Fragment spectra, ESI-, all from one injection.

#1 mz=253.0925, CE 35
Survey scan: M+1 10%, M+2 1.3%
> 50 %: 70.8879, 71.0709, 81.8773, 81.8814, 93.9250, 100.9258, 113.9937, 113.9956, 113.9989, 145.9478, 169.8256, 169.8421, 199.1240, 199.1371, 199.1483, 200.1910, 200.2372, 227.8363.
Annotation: Best ion formula, uncertain: C9H17O8-. This scan alone may not settle the call. Much of the strong signal is not assigned to this ion. Retention 19.9 min.

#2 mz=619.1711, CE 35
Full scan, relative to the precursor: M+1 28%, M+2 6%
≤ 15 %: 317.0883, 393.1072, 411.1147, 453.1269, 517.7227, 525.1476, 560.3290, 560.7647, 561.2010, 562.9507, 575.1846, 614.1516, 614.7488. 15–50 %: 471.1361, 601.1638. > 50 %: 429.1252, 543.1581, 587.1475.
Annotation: Ranked ion formulas (unconfirmed): C22H35O20-, score 0.85; C35H27N2O9-, score 0.12. The first would be C22H36O20 as [M-H]-. Under C22H35O20-: fragment formulas: 601.1638 C22H33O19-, 587.1475 C21H31O19-, 543.1581 C20H31O17-, 525.1476 C20H29O16-, 471.1361 C17H27O15-, 453.1269 C17H25O14-, 429.1252 C15H25O14-, 411.1147 C15H23O13-. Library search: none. Retention 14.0 min.

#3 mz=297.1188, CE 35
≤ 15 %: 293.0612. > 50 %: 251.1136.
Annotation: Best ion formula, uncertain: C11H21O9-. Retention 17.4 min.
Assigned peaks: m/z 251.1136 C10H19O7- loss of CH2O2

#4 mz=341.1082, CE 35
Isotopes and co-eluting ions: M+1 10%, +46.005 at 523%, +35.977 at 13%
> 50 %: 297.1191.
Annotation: Precursor loses CO2 to 297.1191. Ranked ion formulas (unconfirmed): C12H21O11-, score 0.40. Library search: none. Retention 19.9 min.

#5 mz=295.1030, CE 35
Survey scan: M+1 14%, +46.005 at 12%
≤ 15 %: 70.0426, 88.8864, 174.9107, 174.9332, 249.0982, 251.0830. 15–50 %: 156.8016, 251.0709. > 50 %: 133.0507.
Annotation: Precursor loses CH2O2 to 249.0982, C6H10O5 to 133.0507. No formula scored well. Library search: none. Retention 20.5 min.

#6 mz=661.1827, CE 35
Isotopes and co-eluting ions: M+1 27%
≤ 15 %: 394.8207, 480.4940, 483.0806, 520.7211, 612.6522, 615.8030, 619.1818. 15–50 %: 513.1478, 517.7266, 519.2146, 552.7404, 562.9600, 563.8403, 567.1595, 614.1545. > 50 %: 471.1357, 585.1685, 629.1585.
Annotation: Best ion formula, uncertain: C24H37O21-. Retention 18.3 min.

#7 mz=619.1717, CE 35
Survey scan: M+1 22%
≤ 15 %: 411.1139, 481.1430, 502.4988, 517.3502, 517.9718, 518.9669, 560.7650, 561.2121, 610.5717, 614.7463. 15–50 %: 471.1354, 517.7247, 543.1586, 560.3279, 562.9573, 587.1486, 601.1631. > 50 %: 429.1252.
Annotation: Best ion formula, uncertain: C22H35O20-. Retention 20.1 min.
Assigned peaks: m/z 601.1631 C22H33O19- loss of H2O; m/z 587.1486 C21H31O19- loss of CH4O; m/z 543.1586 C20H31O17- loss of C2H4O3; m/z 481.1430 C15H29O17-; m/z 471.1354 C17H27O15-; m/z 429.1252 C15H25O14-; m/z 411.1139 C15H23O13-

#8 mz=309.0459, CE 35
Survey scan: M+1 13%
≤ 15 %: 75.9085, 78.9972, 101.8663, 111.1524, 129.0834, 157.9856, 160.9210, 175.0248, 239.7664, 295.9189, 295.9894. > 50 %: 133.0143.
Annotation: Reads as inorganic or metal-containing ion. This scan alone may not settle the call. Retention 18.6 min.

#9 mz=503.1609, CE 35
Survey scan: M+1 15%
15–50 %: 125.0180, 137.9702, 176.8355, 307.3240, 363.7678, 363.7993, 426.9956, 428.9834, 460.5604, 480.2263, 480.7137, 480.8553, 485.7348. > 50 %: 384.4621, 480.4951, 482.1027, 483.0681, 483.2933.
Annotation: Best ion formula, uncertain: C18H31O16-. Much of the strong signal is not assigned to this ion. Retention 16.4 min.

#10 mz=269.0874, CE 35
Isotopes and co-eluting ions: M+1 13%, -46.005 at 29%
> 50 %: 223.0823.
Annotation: Best ion formula, uncertain: C9H17O9-. Retention 10.5 min.
Assigned peaks: m/z 223.0823 C8H15O7- loss of CH2O2

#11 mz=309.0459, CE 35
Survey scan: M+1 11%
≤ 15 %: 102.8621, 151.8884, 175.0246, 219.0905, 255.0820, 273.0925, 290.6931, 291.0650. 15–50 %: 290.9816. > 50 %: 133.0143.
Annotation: Reads as inorganic or metal-containing ion. This scan alone may not settle the call. Retention 14.0 min.

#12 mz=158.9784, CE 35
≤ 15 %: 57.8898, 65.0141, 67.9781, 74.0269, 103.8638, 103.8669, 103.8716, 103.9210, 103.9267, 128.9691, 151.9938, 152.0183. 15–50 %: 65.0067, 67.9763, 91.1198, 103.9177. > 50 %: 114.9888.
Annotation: Precursor loses CH2O to 128.9691, CO2 to 114.9888. No formula scored well. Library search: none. Retention 10.7 min.

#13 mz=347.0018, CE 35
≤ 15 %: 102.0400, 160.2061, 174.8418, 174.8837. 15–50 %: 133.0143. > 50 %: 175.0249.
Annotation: Ranked ion formulas (unconfirmed): C8H12O13P-, score 0.30. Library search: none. Retention 17.5 min.

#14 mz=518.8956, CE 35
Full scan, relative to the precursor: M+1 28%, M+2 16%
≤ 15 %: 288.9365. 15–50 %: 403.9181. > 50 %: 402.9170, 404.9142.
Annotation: Reads as inorganic or metal-containing ion. Retention 9.9 min.

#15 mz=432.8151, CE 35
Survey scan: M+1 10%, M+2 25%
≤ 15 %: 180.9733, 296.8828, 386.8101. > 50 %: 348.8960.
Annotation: Reads as inorganic or metal-containing ion. Retention 11.5 min.

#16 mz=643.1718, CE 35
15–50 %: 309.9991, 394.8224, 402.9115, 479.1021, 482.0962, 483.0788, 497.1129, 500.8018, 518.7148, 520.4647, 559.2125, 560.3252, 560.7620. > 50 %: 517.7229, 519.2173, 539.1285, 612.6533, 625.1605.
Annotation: Precursor loses H2O to 625.1605, C6H10O4 to 497.1129. No formula scored well. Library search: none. Retention 19.3 min.

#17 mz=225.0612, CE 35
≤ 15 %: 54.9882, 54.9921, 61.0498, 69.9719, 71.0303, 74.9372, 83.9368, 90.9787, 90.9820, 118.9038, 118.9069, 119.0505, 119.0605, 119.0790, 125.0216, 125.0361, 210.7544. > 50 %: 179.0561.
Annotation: Best ion formula, uncertain: C7H13O8-. Retention 10.7 min.
Assigned peaks: m/z 179.0561 C6H11O6- loss of CH2O2

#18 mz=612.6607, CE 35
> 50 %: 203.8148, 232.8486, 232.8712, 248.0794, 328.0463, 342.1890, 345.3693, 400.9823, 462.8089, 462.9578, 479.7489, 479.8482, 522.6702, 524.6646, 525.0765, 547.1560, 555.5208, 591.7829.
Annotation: Reads as inorganic or metal-containing ion. Retention 3.0 min.

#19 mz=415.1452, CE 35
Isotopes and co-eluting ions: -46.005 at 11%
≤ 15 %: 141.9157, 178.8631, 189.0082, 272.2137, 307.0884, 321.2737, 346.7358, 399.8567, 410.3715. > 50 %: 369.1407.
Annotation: Precursor loses CH2O2 to 369.1407. Ranked ion formulas (unconfirmed): C28H19N2O2-, score 0.26; C20H23N4O4S-, score 0.09. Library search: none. Retention 17.5 min.

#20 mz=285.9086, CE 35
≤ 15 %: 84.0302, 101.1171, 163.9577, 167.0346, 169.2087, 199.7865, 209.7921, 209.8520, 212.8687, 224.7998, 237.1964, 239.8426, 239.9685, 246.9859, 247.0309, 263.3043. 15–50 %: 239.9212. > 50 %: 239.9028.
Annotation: Reads as inorganic or metal-containing ion. Retention 9.2 min.

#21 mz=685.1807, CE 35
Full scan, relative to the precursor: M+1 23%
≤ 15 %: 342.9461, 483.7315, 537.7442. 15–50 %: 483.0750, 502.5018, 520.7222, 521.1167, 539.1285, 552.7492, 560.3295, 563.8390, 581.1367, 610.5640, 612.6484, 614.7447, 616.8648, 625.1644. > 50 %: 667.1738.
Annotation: Ranked ion formulas (unconfirmed): C39H29N2O10-, score 0.32. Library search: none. Retention 17.2 min.

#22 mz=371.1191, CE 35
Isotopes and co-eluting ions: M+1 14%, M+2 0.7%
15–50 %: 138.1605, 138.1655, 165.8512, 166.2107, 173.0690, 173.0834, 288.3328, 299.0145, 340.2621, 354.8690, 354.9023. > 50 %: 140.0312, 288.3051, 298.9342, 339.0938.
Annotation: Best ion formula, uncertain: C13H23O12-. Much of the strong signal is not assigned to this ion. Retention 13.7 min.

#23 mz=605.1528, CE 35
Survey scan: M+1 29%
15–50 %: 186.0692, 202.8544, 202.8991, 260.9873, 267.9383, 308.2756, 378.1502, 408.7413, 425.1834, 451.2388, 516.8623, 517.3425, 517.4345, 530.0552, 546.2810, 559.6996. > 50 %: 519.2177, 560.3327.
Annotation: Best ion formula, uncertain: C28H29O15-. This scan alone may not settle the call. Much of the strong signal is not assigned to this ion. Retention 5.2 min.

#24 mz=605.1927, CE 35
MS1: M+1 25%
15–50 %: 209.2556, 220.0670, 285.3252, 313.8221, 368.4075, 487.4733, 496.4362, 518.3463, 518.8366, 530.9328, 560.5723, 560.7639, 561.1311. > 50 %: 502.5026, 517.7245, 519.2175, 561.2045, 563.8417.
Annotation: Best ion formula, uncertain: C22H37O19-. Much of the strong signal is not assigned to this ion. Retention 20.2 min.

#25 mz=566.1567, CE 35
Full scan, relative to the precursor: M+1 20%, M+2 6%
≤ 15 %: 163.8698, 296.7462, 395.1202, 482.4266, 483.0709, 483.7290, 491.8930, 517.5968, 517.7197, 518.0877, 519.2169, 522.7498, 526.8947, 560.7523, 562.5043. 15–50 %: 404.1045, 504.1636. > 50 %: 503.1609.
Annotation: Precursor loses C6H10O5 to 404.1045. Ranked ion formulas (unconfirmed): C31H24N3O8-, score 0.23. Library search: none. Retention 12.5 min.

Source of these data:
Listed for the study as a whole: Petroselinum crispum, blank sample
MS platform: LTQ-FT (Thermo Fisher Scientific)
This injection: tissue: shoot; organism: Petroselinum crispum; treatment: cultivation shelf grown
Title: LC-MS analysis of parsley
Repository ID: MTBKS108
